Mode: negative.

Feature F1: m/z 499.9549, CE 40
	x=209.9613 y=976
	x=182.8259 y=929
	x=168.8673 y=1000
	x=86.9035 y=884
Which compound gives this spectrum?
Reads as inorganic or metal-containing ion. Retention time: 3.1 min.

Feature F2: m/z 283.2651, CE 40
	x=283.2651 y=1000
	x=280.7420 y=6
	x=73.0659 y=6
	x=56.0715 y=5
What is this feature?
Composition C18H35O2-; not identified further. Retention time: 4.2 min.

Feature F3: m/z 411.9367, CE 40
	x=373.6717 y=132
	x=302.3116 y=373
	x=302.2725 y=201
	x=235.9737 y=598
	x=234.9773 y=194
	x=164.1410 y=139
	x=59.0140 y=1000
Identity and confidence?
Unassigned. Retention time: 6.1 min.

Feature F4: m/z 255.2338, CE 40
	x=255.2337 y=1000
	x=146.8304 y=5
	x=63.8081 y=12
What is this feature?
Best ion formula, uncertain: C16H31O2-. This scan alone may not settle the call. Retention time: 6.5 min.

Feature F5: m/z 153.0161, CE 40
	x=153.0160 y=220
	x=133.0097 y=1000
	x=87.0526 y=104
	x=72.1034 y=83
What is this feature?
Best ion formula, uncertain: C8H3F2O-. Retention time: 7.5 min.

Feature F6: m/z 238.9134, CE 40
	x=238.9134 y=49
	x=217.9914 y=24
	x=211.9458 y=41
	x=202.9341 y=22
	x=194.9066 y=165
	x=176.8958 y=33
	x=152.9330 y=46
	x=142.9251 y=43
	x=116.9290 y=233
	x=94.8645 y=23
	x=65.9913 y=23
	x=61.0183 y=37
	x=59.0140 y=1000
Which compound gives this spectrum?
Reads as inorganic or metal-containing ion. The spectrum may be mixed. Retention time: 7.5 min.

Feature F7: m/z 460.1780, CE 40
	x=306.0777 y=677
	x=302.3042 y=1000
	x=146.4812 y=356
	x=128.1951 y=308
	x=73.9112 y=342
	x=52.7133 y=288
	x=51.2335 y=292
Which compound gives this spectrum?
Best ion formula, uncertain: C27H26NO6-. Some main peaks are unassigned, so the spectrum may be mixed. Retention time: 8.4 min.

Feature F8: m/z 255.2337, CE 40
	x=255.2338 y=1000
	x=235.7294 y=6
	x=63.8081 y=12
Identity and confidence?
Best ion formula, uncertain: C16H31O2-. This scan alone may not settle the call. Retention time: 9.0 min.

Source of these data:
Source: Mus musculus
Acquired on: Thermo Q Exactive HF hybrid Orbitrap
Study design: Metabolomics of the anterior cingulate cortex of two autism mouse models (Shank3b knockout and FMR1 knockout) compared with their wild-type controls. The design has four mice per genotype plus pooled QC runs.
Genotype: Shank3b knockout
Material: anterior cingulate cortex
Run details: treatment: KO; chromatography: Reversed phase; Thermo Hypersil GOLD aQ (100 x 2.1mm,1.9um); sample source: Anterior Cingulate Cortex
Data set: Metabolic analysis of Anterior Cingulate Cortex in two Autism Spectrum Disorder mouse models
